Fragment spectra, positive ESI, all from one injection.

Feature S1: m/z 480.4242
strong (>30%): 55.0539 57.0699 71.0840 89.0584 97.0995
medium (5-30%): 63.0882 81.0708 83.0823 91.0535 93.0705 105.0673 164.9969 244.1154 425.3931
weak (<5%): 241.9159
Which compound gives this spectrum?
The ion is C26H58NO6+. This scan alone may not settle the call. RT = 14.6 min

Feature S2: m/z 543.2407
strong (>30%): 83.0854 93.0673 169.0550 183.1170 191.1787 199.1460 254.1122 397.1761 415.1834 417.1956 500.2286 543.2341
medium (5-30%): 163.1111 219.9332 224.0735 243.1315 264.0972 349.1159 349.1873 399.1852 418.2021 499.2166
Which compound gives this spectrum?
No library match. Formula: undetermined. Low-mass fragments fit 83.0854 C6H11+. RT = 14.6 min

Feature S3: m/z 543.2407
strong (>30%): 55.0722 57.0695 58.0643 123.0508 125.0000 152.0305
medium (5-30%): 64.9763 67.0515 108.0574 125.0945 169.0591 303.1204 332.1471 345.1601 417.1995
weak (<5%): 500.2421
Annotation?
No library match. Formula: undetermined. Low-mass fragments fit 58.0643 C3H8N+, 57.0695 C4H9+. RT = 14.6 min

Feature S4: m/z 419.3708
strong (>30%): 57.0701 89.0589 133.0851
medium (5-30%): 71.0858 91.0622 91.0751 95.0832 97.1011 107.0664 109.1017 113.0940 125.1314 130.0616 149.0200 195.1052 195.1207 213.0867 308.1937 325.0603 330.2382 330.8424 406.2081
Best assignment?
Tentative composition C24H51O5+. (p = 0.69). RT = 14.6 min.
Peak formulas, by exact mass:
- 125.1314 C9H17+
- 109.1017 C8H13+
- 97.1011 C7H13+
- 91.0751 C4H11O2+
- 71.0858 C5H11+
- 57.0701 C4H9+
Chance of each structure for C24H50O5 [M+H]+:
- 38% 2-[2-[2-(2-hexadecoxyethoxy)ethoxy]ethoxy]ethanol, CCCCCCCCCCCCCCCCOCCOCCOCCOCCO
- 62% something else

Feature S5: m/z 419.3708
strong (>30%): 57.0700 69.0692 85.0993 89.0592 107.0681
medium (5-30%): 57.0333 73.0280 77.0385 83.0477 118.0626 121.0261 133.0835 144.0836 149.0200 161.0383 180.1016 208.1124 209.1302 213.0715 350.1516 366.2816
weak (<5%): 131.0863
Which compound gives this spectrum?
Tentative composition C24H51O5+. This ion alone may not settle the call. RT = 14.6 min

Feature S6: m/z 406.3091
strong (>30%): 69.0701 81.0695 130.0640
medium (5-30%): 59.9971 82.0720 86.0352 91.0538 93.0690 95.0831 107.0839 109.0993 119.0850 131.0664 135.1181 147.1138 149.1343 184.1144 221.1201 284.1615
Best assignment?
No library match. Formula: undetermined. Low-mass fragments fit 119.0850 C9H11+, 93.0690 C7H9+, 91.0538 C7H7+, 81.0695 C6H9+, 69.0701 C5H9+. Often a marker: 91.0538 (benzyl or tropylium); isomers are possible. RT = 14.6 min

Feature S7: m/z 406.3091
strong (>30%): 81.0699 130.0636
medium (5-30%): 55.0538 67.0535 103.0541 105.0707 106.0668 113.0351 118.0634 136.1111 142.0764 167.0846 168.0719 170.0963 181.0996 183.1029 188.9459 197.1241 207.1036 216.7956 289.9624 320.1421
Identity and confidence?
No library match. Formula: undetermined. Low-mass fragments fit 170.0963 C12H12N+, 136.1111 C9H14N+, 105.0707 C8H9+, 103.0541 C8H7+, 81.0699 C6H9+, 67.0535 C5H7+, 55.0538 C4H7+. RT = 14.6 min

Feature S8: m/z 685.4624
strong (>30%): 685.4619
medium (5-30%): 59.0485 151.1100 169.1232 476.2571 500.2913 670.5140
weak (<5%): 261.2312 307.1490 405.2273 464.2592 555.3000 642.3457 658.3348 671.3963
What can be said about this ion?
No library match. Formula: undetermined. Low-mass fragments fit 169.1232 C10H17O2+, 59.0485 C3H7O+. RT = 14.6 min

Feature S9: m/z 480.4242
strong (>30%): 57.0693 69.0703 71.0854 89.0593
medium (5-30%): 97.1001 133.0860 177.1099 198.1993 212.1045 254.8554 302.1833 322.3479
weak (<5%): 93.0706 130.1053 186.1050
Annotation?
Likely formula C26H54O6 ([M+NH4]+, ion C26H58NO6+). Class: Organooxygen compounds. (p = 0.88). RT = 14.7 min.
Peak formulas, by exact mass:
- 97.1001 C7H13+
- 71.0854 C5H11+
- 69.0703 C5H9+
- 57.0693 C4H9+
Chance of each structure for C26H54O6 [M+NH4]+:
- 46% 2-[2-[2-[2-(2-hexadecoxyethoxy)ethoxy]ethoxy]ethoxy]ethanol, CCCCCCCCCCCCCCCCOCCOCCOCCOCCOCCO
- 54% something else

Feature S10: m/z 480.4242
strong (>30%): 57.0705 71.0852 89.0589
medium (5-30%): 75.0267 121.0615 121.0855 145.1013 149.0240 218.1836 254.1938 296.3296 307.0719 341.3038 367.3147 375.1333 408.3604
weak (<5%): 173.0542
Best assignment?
[M+NH4]+ of C26H54O6; a weak lead is 2-[2-[2-[2-(2-hexadecoxyethoxy)ethoxy]ethoxy]ethoxy]ethanol, CCCCCCCCCCCCCCCCOCCOCCOCCOCCOCCO or something close to it. This scan alone may not settle the call. (p = 0.51). RT = 14.7 min.
Peak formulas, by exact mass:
- 145.1013 C11H13+
- 121.0855 C5H13O3+
- 71.0852 C5H11+
- 57.0705 C4H9+
Chance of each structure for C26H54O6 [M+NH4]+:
- 25% 2-[2-[2-[2-(2-hexadecoxyethoxy)ethoxy]ethoxy]ethoxy]ethanol, CCCCCCCCCCCCCCCCOCCOCCOCCOCCOCCO
- 7% CCCCCCCCCCOCCOCCOCCOCCOCCOCCCCCC
- 4% CCCCCCCCCCCCOCCOCCOCCOCCOCCOCCCC
- 64% something else

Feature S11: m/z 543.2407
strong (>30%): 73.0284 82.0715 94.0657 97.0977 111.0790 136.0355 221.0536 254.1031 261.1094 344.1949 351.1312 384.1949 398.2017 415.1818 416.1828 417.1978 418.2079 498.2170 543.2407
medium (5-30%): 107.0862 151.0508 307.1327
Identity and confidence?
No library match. Formula: undetermined. Precursor loses CH3NO to 498.2170. Low-mass fragments fit 107.0862 C8H11+, 94.0657 C6H8N+, 73.0284 C3H5O2+. RT = 14.7 min

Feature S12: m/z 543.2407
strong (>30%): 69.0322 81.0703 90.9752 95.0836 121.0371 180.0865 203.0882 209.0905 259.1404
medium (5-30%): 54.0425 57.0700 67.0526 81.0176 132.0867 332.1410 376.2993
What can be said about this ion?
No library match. Formula: undetermined. Low-mass fragments fit 81.0703 C6H9+, 57.0700 C4H9+. RT = 14.7 min

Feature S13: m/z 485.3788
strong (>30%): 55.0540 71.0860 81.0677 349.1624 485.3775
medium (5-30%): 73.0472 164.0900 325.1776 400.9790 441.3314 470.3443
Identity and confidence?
The ion is C26H54NaO6+. This ion alone may not settle the call. RT = 14.7 min

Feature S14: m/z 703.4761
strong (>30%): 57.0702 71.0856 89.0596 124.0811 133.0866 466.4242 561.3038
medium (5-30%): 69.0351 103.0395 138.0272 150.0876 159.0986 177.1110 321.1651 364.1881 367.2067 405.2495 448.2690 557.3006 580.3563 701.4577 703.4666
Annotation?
Tentative composition C41H67O9+. (p = 0.54). RT = 14.7 min.
Peak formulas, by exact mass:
- 580.3563 C32H52O9+•
- 561.3038 C31H45O9+ loss of C10H22
- 405.2495 C20H37O8+
- 367.2067 C27H27O+
- 364.1881 C20H28O6+•
- 321.1651 C25H21+
- 103.0395 C4H7O3+
- 71.0856 C5H11+
- 57.0702 C4H9+

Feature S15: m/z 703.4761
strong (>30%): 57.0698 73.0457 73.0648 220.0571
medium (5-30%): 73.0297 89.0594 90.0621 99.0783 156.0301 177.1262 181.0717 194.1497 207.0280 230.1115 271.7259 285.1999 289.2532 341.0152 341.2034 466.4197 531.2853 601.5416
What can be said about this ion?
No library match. Formula: undetermined. Low-mass fragments fit 89.0594 C4H9O2+, 57.0698 C4H9+. Often a marker: 89.0594 (polyethylene glycol unit); isomers are possible. RT = 14.7 min

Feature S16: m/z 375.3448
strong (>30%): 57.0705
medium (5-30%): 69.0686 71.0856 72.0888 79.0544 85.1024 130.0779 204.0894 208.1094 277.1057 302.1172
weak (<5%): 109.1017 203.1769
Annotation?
Tentative composition C22H47O4+. This scan alone may not settle the call. (p = 0.73). RT = 14.7 min.
Peak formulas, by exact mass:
- 79.0544 C6H7+
- 71.0856 C5H11+
- 57.0705 C4H9+
Chance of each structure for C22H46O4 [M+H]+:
- 29% 2-[2-(2-hexadecoxyethoxy)ethoxy]ethanol, CCCCCCCCCCCCCCCCOCCOCCOCCO
- 71% something else

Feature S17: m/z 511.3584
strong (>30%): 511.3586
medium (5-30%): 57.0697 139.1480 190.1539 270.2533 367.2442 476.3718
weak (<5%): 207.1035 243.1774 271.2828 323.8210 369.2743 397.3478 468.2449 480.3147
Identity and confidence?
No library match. Formula: undetermined. Precursor loses CH5N to 480.3147. Low-mass fragments fit 139.1480 C10H19+, 57.0697 C4H9+. RT = 14.7 min

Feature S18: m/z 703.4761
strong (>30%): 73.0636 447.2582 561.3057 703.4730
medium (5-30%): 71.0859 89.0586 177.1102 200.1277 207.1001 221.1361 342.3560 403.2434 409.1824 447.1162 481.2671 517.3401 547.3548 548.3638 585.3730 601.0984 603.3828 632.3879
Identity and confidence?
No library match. Formula: undetermined. Low-mass fragments fit 89.0586 C4H9O2+, 71.0859 C5H11+. Often a marker: 89.0586 (polyethylene glycol unit); isomers are possible. RT = 14.7 min

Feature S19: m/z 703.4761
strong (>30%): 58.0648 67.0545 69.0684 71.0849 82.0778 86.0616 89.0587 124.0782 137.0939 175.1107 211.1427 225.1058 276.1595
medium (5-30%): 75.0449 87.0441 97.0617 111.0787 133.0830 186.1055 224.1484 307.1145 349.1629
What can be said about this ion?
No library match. Formula: undetermined. Low-mass fragments fit 89.0587 C4H9O2+, 87.0441 C4H7O2+, 75.0449 C3H7O2+, 71.0849 C5H11+, 67.0545 C5H7+, 58.0648 C3H8N+. Often a marker: 89.0587 (polyethylene glycol unit); isomers are possible. RT = 14.7 min

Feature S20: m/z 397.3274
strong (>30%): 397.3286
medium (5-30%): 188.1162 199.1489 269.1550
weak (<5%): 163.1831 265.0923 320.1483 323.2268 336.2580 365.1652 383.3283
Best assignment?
Tentative composition C22H46NaO4+. This ion alone may not settle the call. RT = 14.7 min

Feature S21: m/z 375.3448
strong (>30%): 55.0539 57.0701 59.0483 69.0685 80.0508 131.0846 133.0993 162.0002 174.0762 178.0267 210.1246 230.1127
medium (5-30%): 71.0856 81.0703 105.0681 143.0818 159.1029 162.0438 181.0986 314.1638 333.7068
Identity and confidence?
Tentative composition C22H47O4+. This scan alone may not settle the call. RT = 14.7 min

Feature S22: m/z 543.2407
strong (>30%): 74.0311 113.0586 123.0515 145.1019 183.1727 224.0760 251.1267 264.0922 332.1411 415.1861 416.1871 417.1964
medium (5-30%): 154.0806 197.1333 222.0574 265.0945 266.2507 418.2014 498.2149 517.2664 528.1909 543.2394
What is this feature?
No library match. Formula candidates: C29H34F3N4OS+, score 0.14. Low-mass fragments fit 145.1019 C11H13+. RT = 14.7 min

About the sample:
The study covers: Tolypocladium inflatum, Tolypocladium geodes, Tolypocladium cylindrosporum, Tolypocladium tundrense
MS platform: 6545 Q-TOF LC/MS
Preparation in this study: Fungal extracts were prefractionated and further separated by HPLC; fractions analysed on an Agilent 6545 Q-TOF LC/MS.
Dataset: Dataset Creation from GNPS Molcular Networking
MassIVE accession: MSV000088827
